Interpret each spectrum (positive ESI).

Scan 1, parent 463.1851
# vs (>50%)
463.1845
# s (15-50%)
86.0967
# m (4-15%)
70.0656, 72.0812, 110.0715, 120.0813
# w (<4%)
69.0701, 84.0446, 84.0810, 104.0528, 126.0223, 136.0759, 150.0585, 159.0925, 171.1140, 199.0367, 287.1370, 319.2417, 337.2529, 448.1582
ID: Tentatively Diferuloyl putrescine, COc1cc(C=CC(=O)NCCCCNC(=O)C=Cc2ccc(O)c(OC)c2)ccc1O (C24H28N2O6, [M+Na]+). It comes off at 3.6 min.
Annotated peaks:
463.1845 C24H28N2NaO6+ precursor
287.1370 C14H20N2NaO3+
199.0367 C10H8NaO3+
159.0925 C10H11N2+
136.0759 C8H10NO+
86.0967 C5H12N+
84.0810 C5H10N+
84.0446 C4H6NO+
72.0812 C4H10N+
70.0656 C4H8N+
69.0701 C5H9+
Chance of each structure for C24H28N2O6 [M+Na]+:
Diferuloyl putrescine, COc1cc(C=CC(=O)NCCCCNC(=O)C=Cc2ccc(O)c(OC)c2)ccc1O 0.65
COc1ccc(C=CC(=O)NCCCCNC(=O)C=Cc2ccc(OC)c(O)c2)cc1O 0.05
other 0.30

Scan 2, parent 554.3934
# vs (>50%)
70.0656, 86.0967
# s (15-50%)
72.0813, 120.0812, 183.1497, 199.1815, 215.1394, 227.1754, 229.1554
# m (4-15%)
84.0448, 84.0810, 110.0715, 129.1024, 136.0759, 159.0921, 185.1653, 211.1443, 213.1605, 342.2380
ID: Likely formula C28H51N5O6 ([M+H]+, ion C28H52N5O6+). It comes off at 3.6 min.
Annotated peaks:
342.2380 C17H32N3O4+
229.1554 C11H21N2O3+
227.1754 C12H23N2O2+
215.1394 C10H19N2O3+
213.1605 C11H21N2O2+
211.1443 C11H19N2O2+
199.1815 C11H23N2O+
185.1653 C10H21N2O+
183.1497 C10H19N2O+
159.0921 C10H11N2+
136.0759 C8H10NO+
110.0715 C5H8N3+
86.0967 C5H12N+
84.0810 C5H10N+
84.0448 C4H6NO+
72.0813 C4H10N+
70.0656 C4H8N+

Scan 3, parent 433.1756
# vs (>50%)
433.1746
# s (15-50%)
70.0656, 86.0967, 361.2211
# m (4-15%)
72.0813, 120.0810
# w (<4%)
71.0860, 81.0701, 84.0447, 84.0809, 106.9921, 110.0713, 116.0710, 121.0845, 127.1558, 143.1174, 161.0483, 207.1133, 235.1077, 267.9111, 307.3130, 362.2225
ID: Tentative composition C23H26N2NaO5+. This scan alone may not settle the call. It comes off at 3.6 min.
Annotated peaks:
433.1746 C23H26N2NaO5+ precursor
235.1077 C12H15N2O3+
207.1133 C11H15N2O2+
143.1174 C7H15N2O+
116.0710 C5H10NO2+
86.0967 C5H12N+
84.0809 C5H10N+
84.0447 C4H6NO+
81.0701 C6H9+
72.0813 C4H10N+
71.0860 C5H11+
70.0656 C4H8N+

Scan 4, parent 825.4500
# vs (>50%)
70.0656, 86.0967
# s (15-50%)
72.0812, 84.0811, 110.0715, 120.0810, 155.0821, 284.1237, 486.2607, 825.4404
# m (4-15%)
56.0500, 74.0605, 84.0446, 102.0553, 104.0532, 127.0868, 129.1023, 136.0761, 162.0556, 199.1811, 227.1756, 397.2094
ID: Tentative composition C41H61N8O10+. This scan alone may not settle the call. It comes off at 3.6 min.
Annotated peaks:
284.1237 C12H18N3O5+
227.1756 C12H23N2O2+
199.1811 C11H23N2O+
162.0556 C9H8NO2+
155.0821 C7H11N2O2+
136.0761 C8H10NO+
127.0868 C6H11N2O+
110.0715 C5H8N3+
102.0553 C4H8NO2+
86.0967 C5H12N+
84.0811 C5H10N+
84.0446 C4H6NO+
74.0605 C3H8NO+
72.0812 C4H10N+
70.0656 C4H8N+
56.0500 C3H6N+

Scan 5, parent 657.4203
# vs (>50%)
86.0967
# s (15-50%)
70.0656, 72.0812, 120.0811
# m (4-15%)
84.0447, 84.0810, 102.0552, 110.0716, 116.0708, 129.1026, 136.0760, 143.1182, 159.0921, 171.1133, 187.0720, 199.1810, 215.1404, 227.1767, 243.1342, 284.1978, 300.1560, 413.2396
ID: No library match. Formula: undetermined. Small ions: 171.1133 C8H15N2O2+, 159.0921 C10H11N2+, 143.1182 C7H15N2O+, 136.0760 C8H10NO+, 116.0708 C5H10NO2+, 110.0716 C5H8N3+, 102.0552 C4H8NO2+, 86.0967 C5H12N+, 84.0810 C5H10N+, 84.0447 C4H6NO+, 72.0812 C4H10N+, 70.0656 C4H8N+. Commonly read as 86.0967 (leucine or isoleucine immonium), 70.0656 (proline immonium), though other structures fit. It comes off at 3.6 min.

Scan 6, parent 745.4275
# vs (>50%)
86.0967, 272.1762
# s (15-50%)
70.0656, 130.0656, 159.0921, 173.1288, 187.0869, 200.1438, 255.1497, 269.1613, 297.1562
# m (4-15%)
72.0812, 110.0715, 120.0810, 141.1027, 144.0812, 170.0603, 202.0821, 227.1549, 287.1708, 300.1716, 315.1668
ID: Tentative composition C36H57N8O9+. It comes off at 3.7 min.
Annotated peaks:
300.1716 C17H22N3O2+
272.1762 C16H22N3O+
255.1497 C16H19N2O+
227.1549 C15H19N2+
202.0821 C7H12N3O4+
200.1438 C14H18N+
187.0869 C11H11N2O+
173.1288 C8H17N2O2+
170.0603 C11H8NO+
159.0921 C10H11N2+
144.0812 C10H10N+
141.1027 C7H13N2O+
130.0656 C9H8N+
110.0715 C5H8N3+
86.0967 C5H12N+
72.0812 C4H10N+
70.0656 C4H8N+

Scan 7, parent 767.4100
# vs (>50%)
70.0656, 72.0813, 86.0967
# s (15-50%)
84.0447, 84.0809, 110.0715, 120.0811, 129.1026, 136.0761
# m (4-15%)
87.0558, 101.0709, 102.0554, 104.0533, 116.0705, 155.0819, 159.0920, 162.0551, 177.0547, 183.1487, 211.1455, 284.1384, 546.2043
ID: Tentative composition C36H56N8NaO9+. This ion alone may not settle the call. It comes off at 3.7 min.
Annotated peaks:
284.1384 C14H19N3NaO2+
183.1487 C10H19N2O+
177.0547 C10H9O3+
162.0551 C9H8NO2+
159.0920 C10H11N2+
155.0819 C7H11N2O2+
136.0761 C8H10NO+
116.0705 C5H10NO2+
110.0715 C5H8N3+
102.0554 C4H8NO2+
101.0709 C4H9N2O+
87.0558 C3H7N2O+
86.0967 C5H12N+
84.0809 C5H10N+
84.0447 C4H6NO+
72.0813 C4H10N+
70.0656 C4H8N+

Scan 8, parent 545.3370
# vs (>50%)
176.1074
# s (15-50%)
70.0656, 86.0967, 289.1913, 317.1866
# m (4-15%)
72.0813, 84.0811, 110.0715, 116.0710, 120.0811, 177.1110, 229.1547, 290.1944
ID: Tentative composition C29H45N4O6+. This scan alone may not settle the call. It comes off at 3.7 min.
Annotated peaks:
317.1866 C18H25N2O3+
289.1913 C17H25N2O2+
229.1547 C11H21N2O3+
176.1074 C11H14NO+
116.0710 C5H10NO2+
110.0715 C5H8N3+
86.0967 C5H12N+
84.0811 C5H10N+
72.0813 C4H10N+
70.0656 C4H8N+

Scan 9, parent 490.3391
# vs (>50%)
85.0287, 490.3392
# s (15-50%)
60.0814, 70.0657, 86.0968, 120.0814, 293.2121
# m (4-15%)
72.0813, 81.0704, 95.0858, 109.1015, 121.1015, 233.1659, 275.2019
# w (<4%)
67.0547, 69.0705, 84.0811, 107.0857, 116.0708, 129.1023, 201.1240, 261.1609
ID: Tentatively the lipid CAR 18:1;O4 (C25H47NO8, [M+H]+). This scan alone may not settle the call. It comes off at 3.7 min.
Annotated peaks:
490.3392 C25H48NO8+ precursor
121.1015 C9H13+
116.0708 C5H10NO2+
109.1015 C8H13+
107.0857 C8H11+
95.0858 C7H11+
86.0968 C5H12N+
85.0287 C4H5O2+
84.0811 C5H10N+
81.0704 C6H9+
72.0813 C4H10N+
70.0657 C4H8N+
69.0705 C5H9+
67.0547 C5H7+
60.0814 C3H10N+

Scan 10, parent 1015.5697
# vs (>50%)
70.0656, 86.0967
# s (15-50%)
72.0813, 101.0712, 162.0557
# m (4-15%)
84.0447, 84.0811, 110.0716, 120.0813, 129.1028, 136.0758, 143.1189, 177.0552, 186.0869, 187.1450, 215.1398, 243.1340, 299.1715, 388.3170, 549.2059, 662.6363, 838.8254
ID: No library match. Formula: undetermined. Small ions: 143.1189 C7H15N2O+, 101.0712 C4H9N2O+, 86.0967 C5H12N+, 84.0811 C5H10N+, 84.0447 C4H6NO+, 72.0813 C4H10N+, 70.0656 C4H8N+. Commonly read as 86.0967 (leucine or isoleucine immonium), 70.0656 (proline immonium), though other structures fit. It comes off at 3.7 min.

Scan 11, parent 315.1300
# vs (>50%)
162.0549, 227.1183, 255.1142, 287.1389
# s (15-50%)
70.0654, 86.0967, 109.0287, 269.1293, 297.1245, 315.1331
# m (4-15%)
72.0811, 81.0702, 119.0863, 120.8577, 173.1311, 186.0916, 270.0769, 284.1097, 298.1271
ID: Tentative composition C12H19N4O6+. Possibly formed in the source. It comes off at 3.7 min.

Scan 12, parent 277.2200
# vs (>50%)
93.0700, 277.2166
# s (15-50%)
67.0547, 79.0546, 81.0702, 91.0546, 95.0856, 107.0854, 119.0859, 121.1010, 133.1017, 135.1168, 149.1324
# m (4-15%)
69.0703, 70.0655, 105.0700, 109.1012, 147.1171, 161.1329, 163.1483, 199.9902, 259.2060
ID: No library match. Formula: undetermined. Small ions: 70.0655 C4H8N+, 69.0703 C5H9+, 67.0547 C5H7+. It comes off at 3.7 min.

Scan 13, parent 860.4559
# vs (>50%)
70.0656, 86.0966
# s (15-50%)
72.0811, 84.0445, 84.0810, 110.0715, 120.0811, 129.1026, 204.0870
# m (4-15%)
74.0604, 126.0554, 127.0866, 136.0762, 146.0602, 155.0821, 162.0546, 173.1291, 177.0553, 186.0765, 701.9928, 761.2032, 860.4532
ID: Tentative composition C45H62N7O10+. This ion alone may not settle the call. It comes off at 3.7 min.
Annotated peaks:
860.4532 C45H62N7O10+ precursor
204.0870 C8H14NO5+
186.0765 C8H12NO4+
177.0553 C10H9O3+
173.1291 C8H17N2O2+
162.0546 C9H8NO2+
155.0821 C7H11N2O2+
146.0602 C9H8NO+
136.0762 C8H10NO+
127.0866 C6H11N2O+
126.0554 C6H8NO2+
110.0715 C5H8N3+
86.0966 C5H12N+
84.0810 C5H10N+
84.0445 C4H6NO+
74.0604 C3H8NO+
72.0811 C4H10N+
70.0656 C4H8N+

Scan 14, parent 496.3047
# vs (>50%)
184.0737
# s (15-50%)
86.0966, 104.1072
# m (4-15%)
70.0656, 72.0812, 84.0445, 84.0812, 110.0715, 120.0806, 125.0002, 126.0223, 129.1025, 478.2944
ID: Likely formula C23H46NO8P ([M+H]+, ion C23H47NO8P+). Class: Glycerophospholipids. It comes off at 3.7 min.
Annotated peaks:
478.2944 C23H45NO7P+ loss of H2O
184.0737 C5H15NO4P+
125.0002 C2H6O4P+
104.1072 C5H14NO+
86.0966 C5H12N+
84.0812 C5H10N+
84.0445 C4H6NO+
72.0812 C4H10N+
70.0656 C4H8N+

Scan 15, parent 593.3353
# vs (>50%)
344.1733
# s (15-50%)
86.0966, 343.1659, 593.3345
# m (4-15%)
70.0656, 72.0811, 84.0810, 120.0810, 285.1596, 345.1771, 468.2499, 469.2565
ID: Likely formula C33H44N4O6 ([M+H]+, ion C33H45N4O6+). It comes off at 3.8 min.
Annotated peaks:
593.3345 C33H45N4O6+ precursor
468.2499 C26H34N3O5+
344.1733 C19H24N2O4+•
343.1659 C19H23N2O4+
285.1596 C17H21N2O2+
86.0966 C5H12N+
84.0810 C5H10N+
72.0811 C4H10N+
70.0656 C4H8N+
Chance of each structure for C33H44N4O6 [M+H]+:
CCC1=C(C)C(Cc2[nH]c(C=C3N=C(CC4NC(=O)C(C)C4CC)C(C)=C3CCC(=O)O)c(CCC(=O)O)c2C)NC1=O (in silico) 0.16
other 0.84

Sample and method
Species: Mus musculus
Mass spectrometer: Q Exactive
Method: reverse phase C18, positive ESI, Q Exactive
Extract: methanol-water (1:1)
Material: colon
Title: ABX 3D Mouse Plates 1-16
Tags: 3DMouse
